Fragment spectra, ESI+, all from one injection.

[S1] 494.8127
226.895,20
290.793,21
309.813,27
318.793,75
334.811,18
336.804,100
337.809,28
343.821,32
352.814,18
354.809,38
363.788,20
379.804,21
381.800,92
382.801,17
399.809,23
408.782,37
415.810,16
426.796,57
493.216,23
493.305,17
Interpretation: Reads as inorganic or metal-containing ion. Confidence 0.80. tR 646 s.

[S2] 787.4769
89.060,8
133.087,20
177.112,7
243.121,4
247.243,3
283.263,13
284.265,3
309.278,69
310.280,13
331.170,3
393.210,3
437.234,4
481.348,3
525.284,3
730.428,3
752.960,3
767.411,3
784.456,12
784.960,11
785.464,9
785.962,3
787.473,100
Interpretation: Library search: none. No formula scored well. Low-mass fragments fit 89.060 C4H9O2+. tR 457 s.

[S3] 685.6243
105.070,6 (C8H9+)
106.074,2
122.096,2
131.088,2
145.098,3
355.299,6 (C25H39O+)
367.301,3
384.326,54 (C26H42NO+)
385.329,16
386.341,100 (C26H44NO+)
387.345,26
388.346,3
401.352,26 (C26H45N2O+)
402.352,4
403.367,16 (C26H47N2O+)
404.375,7
513.265,3
667.610,20 (C44H79N2O2+ loss of H2O)
668.625,6
669.606,2
Interpretation: Tentative composition C44H81N2O3+. Confidence 0.59. tR 633 s.
Chance of each structure for C44H80N2O3 [M+H]+: CCCCCCCCCCCCCCCCCC(=O)NCc1cccc(CNC(=O)CCCCCCCCCCC(O)CCCCCC)c1 (0.26); none of these (0.74)

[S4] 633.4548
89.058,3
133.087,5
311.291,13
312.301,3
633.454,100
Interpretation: Tentative composition C34H65O10+. This scan alone may not settle the call. tR 476 s.

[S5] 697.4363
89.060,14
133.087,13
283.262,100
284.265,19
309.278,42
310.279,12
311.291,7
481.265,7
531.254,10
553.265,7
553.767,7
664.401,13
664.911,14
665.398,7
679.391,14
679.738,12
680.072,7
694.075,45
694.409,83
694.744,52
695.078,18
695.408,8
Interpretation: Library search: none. No formula scored well. Low-mass fragments fit 89.060 C4H9O2+. tR 455 s.

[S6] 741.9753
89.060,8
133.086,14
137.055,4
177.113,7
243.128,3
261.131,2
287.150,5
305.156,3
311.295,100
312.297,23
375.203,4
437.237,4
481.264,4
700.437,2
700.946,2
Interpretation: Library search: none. No formula scored well. Low-mass fragments fit 89.060 C4H9O2+. tR 487 s.

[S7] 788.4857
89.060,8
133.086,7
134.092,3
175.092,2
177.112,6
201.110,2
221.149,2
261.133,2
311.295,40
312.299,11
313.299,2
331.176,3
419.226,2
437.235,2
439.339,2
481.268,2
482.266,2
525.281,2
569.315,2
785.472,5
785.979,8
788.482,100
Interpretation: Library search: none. No formula scored well. Low-mass fragments fit 89.060 C4H9O2+. Possible markers: 89.060 (polyethylene glycol unit). tR 480 s.

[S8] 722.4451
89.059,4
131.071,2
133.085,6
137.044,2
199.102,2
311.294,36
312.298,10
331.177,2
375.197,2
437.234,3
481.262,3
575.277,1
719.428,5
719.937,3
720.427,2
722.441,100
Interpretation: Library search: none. No formula scored well. Low-mass fragments fit 131.071 C6H11O3+, 89.059 C4H9O2+. tR 482 s.

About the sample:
Organism: Leptospira
Mass spectrometer: maXis
Strain: Manilae
Medium: minimal medium
Method: C18 LC-MS/MS positive mode, maXis
Study: Leptospira-media-test
